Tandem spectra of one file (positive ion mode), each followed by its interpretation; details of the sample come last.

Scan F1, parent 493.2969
# M (15–50 %)
107.089 145.102 [C11H13+] 147.120 157.104 159.118 [C12H15+] 173.134 187.150 [C14H19+] 199.148 [C15H19+] 201.161 [C10H21N2O2+] 213.164 [C16H21+] 227.178 [C17H23+] 253.194 255.209 271.206 [C19H27O+] 395.326 [C23H43N2O3+ (loss of H3PO4)] 475.284
# S (> 50 %)
123.119 184.075 [C12H10NO+]
Identity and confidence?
Tentative composition C23H46N2O7P+. Another ion of the same compound would help confirm this. (p = 0.62). Elutes at 5.5 min.

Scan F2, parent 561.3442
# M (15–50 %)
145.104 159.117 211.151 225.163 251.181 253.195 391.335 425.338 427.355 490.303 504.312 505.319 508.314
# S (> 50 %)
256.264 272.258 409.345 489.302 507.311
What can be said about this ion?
Mass differences fit 3 H2O to 507.311. No confident formula. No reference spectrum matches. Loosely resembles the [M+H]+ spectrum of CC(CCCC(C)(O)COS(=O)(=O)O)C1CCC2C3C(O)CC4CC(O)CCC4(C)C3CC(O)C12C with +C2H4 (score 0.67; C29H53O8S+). Elutes at 5.0 min.

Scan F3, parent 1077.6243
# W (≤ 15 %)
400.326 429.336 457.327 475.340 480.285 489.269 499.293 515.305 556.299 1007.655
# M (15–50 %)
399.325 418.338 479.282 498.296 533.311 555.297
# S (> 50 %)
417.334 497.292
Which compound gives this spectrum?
Tentative composition C54H97N2O15S2+. Another ion of the same compound would help confirm this. (p = 0.60). Elutes at 4.7 min.

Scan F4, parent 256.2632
# W (≤ 15 %)
102.095 121.108 212.238 [C14H30N+ (loss of C2H4O)] 213.242 230.248 [C14H32NO+ (loss of C2H2)] 231.251 240.231 [C15H30NO+ (loss of CH4)]
# S (> 50 %)
256.263 [precursor]
Best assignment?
Tentative composition C16H34NO+. (p = 0.64). Elutes at 6.0 min.

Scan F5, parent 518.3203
# W (≤ 15 %)
109.107 157.112 357.249 399.319 459.156 460.252 461.241 464.273 498.365 515.327 516.317 516.394 518.322 [precursor]
# M (15–50 %)
104.112 146.984 [C4H4O4P+] 313.272 [C19H37O3+]
# S (> 50 %)
184.074 459.245 [C21H41NaO7P+ (loss of C3H9N)]
Annotation?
Tentative composition C24H50NNaO7P+. Class: Glycerophospholipids. (p = 0.61). Elutes at 5.9 min.

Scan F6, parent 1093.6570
# M (15–50 %)
393.313 [C28H41O+] 412.322 413.342 414.342 429.333 [C28H45O3+] 430.341 432.350 475.283 491.277 494.296 507.312 509.295 510.301 512.311
# S (> 50 %)
411.325 431.351 493.298 511.311
What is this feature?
Ion C56H101O16S2+, likely [2M+H]+ of C28H50O8S; structure open. Another ion of the same compound would help confirm this. (p = 0.76). Elutes at 5.0 min.

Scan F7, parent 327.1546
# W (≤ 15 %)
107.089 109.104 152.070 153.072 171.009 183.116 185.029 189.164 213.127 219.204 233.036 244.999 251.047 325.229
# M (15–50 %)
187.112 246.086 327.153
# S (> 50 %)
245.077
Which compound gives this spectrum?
Candidate ion formulas, none certain: C15H23N2O6+, score 0.12. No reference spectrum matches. Elutes at 6.6 min.

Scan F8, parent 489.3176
# W (≤ 15 %)
213.159 253.190 413.302 414.306 432.331 443.319 444.305 445.322 446.331 453.299 471.209 473.311 487.305
# M (15–50 %)
428.319 472.304
# S (> 50 %)
427.314 [C26H44NaO3+ (loss of CH2O3)] 471.306 [C27H44NaO5+ (loss of H2O)] 489.316 [precursor]
What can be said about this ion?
Ion C27H46NaO6+, likely [M+Na]+ of C27H46O6; structure open. Class: Steroids and steroid derivatives. (p = 0.95). Elutes at 5.2 min.
Candidates for C27H46O6 [M+Na]+, with the chance of each: 0.07 CC(CCC(O)C(C)C(=O)O)C1CCC2C3C(O)CC4CC(O)CCC4(C)C3CC(O)C12C | 0.05 CC(CCCC(C)(O)C(=O)O)C1CCC2C3C(O)CC4CC(O)CCC4(C)C3CC(O)C12C | 0.88 none of these

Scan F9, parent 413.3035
# M (15–50 %)
105.073 119.088 133.105 147.119 171.116 [C13H15+] 173.133 [C13H17+] 185.133 [C14H17+] 187.149 [C14H19+] 199.147 [C15H19+] 213.166 [C16H21+] 215.180 [C16H23+] 227.180 [C17H23+] 241.197 [C18H25+] 255.211 [C19H27+] 305.210 [C19H29O3+]
# S (> 50 %)
145.102 [C11H13+] 159.119 413.305 [precursor]
Identity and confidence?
Composition C27H41O3+; not identified further. Class: Steroids and steroid derivatives. (p = 1.00). Elutes at 5.0 min.

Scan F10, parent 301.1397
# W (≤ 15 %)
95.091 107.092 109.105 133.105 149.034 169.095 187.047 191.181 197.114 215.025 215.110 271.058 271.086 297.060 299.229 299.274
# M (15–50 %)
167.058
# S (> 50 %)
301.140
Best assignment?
Tentative composition C16H22NaO4+. This scan alone may not settle the call. Elutes at 6.3 min.

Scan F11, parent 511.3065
# M (15–50 %)
145.103 [C8H17S+] 147.117 [C11H15+] 197.133 199.149 213.164 [C16H21+] 251.181 253.194 [C19H25+] 255.210 [C19H27+] 257.266 272.259 377.320 [C25H45S+] 396.334 414.346 475.279 493.297 [C28H45O5S+ (loss of H2O)]
# S (> 50 %)
256.264 395.329 [C25H47OS+] 413.337 [C28H45O2+ (loss of H2O4S)]
Best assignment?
Ion C28H47O6S+, likely [M+H-2H2O]+ of C28H50O8S; structure open. Class: Steroids and steroid derivatives. (p = 0.75). Elutes at 5.0 min.

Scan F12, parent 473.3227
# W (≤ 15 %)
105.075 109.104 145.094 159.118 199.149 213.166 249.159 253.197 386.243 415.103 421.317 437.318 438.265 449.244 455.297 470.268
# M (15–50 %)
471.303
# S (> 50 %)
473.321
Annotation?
Composition C27H46NaO5+; not identified further. This scan alone may not settle the call. Elutes at 5.8 min.

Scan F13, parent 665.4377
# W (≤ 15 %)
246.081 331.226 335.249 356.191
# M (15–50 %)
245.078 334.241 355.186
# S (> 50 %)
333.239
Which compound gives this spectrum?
Candidate ion formulas, none certain: C34H66O10P+, score 0.23. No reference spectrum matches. Elutes at 7.2 min.

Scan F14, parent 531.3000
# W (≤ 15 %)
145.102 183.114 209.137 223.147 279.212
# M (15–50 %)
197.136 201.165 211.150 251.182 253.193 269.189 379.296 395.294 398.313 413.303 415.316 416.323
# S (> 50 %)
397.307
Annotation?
Tentative composition C27H47O8S+. This scan alone may not settle the call. Much of the strong signal is not assigned to this ion. Elutes at 4.1 min.

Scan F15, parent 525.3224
# W (≤ 15 %)
159.120 [C9H19S+] 173.134 [C10H21S+] 197.133 [C15H17+] 227.178 [C17H23+] 393.313 409.336 489.298 [C29H45O4S+ (loss of 2 H2O)]
# M (15–50 %)
185.134 211.147 [C16H19+] 213.163 [C16H21+] 253.194 [C19H25+] 254.201 255.210 [C19H27+] 257.267 272.256 411.329 413.306
# S (> 50 %)
256.264
Annotation?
Composition C29H49O6S+; not identified further. Class: Steroids and steroid derivatives. This scan alone may not settle the call. (p = 0.92). Elutes at 5.0 min.

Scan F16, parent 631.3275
# W (≤ 15 %)
171.003 184.073 327.221 343.216 351.244
# M (15–50 %)
301.142 315.197 [C20H27O3+] 315.229 321.238 322.245 328.162 333.235 342.204 349.234 629.336
# S (> 50 %)
245.079 327.156 337.237
What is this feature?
Composition C36H48NaO8+; not identified further. This scan alone may not settle the call. (p = 0.95). Elutes at 6.7 min.

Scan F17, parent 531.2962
# W (≤ 15 %)
399.323
# M (15–50 %)
107.089 147.120 [C8H19S+] 159.117 [C12H15+] 185.133 [C14H17+] 199.149 209.125 211.150 [C13H23S+] 225.163 [C17H21+] 251.178 [C19H23+] 252.185 253.193 [C19H25+] 269.188 [C19H25O+] 379.295 398.308 413.305 [C24H45O3S+] 415.316
# S (> 50 %)
397.308
What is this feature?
Composition C27H47O8S+; not identified further. Class: Steroids and steroid derivatives. (p = 0.91). Elutes at 4.1 min.

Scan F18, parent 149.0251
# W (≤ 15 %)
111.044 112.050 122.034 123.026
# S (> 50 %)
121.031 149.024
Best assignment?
Mass differences fit CO to 121.031. Candidate ion formulas, none certain: C5H9O3S+, score 0.20. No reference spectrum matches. Elutes at 6.3 min.

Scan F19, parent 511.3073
# W (≤ 15 %)
161.134 [C12H17+] 213.159 225.162 [C17H21+] 281.229 [C18H33S+] 396.333
# M (15–50 %)
145.104 [C8H17S+] 147.118 [C11H15+] 159.120 [C9H19S+] 173.133 [C13H17+] 199.149 227.177 [C17H23+] 253.196 255.211 [C19H27+] 256.263 395.327 414.343 431.349 [C28H47O3+ (loss of SO3)]
# S (> 50 %)
413.337 [C28H45O2+ (loss of H2O4S)]
Annotation?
Ion C28H47O6S+, likely [M+H-2H2O]+ of C28H50O8S; structure open. Class: Steroids and steroid derivatives. (p = 0.78). Elutes at 5.1 min.

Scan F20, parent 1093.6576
# W (≤ 15 %)
395.328 [C28H43O+] 415.346 431.239 433.353 449.361 489.353 494.300 512.313 513.314 529.315 547.327 591.291
# M (15–50 %)
414.342 432.357 493.298 511.309
# S (> 50 %)
413.340 431.349 [C28H47O3+]
Identity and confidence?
Tentative composition C56H101O16S2+. Another ion of the same compound would help confirm this. (p = 0.66). Elutes at 5.1 min.

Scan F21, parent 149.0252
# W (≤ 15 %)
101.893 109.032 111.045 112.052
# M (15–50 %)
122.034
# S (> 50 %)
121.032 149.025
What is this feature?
Mass differences fit CO to 121.032. Candidate ion formulas, none certain: C5H9O3S+, score 0.14. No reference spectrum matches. Elutes at 6.9 min.

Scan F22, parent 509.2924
# W (≤ 15 %)
109.104 123.119 159.120 [C9H19S+] 161.135 [C9H21S+] 173.134 199.149 213.164 [C16H21+] 257.260 414.343 429.342
# M (15–50 %)
121.102 [C9H13+] 184.074 253.195 [C19H25+] 255.210 [C19H27+] 256.224 411.327 [C28H43O2+ (loss of H2O4S)] 413.341 [C28H45O2+ (loss of O4S)]
# S (> 50 %)
256.263
Best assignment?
Tentative composition C28H45O6S+. This scan alone may not settle the call. (p = 0.84). Elutes at 4.9 min.

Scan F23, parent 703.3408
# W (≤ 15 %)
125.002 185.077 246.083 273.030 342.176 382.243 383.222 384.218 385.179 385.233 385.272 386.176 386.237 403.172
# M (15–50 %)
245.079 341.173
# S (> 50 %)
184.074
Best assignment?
Candidate ion formulas, none certain: C42H49F2O7+, score 0.84. If right, neutral C42H48F2O7, [M+H]+. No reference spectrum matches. Elutes at 7.0 min.

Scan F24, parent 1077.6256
# W (≤ 15 %)
457.331 480.283 499.289 550.336 985.665 1007.645 [C51H95N2O15S+ (loss of C3H2S)] 1008.663
# M (15–50 %)
399.324 418.341 475.337 479.279 498.297 515.304 533.313 555.294 556.300
# S (> 50 %)
417.334 497.291
Identity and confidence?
Tentative composition C54H97N2O15S2+. Another ion of the same compound would help confirm this. (p = 0.57). Elutes at 4.6 min.

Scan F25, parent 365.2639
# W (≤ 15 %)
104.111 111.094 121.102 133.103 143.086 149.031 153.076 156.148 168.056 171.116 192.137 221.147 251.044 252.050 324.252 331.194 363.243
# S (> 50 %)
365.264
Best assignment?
Tentative composition C22H37O4+. This scan alone may not settle the call. Elutes at 7.1 min.

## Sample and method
Source given for the study: animalia
Mass spectrometer: maXis
Preparation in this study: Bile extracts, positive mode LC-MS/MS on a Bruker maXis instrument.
Run details: material: bile; method: positive mode LC-MS/MS, maXis
Study: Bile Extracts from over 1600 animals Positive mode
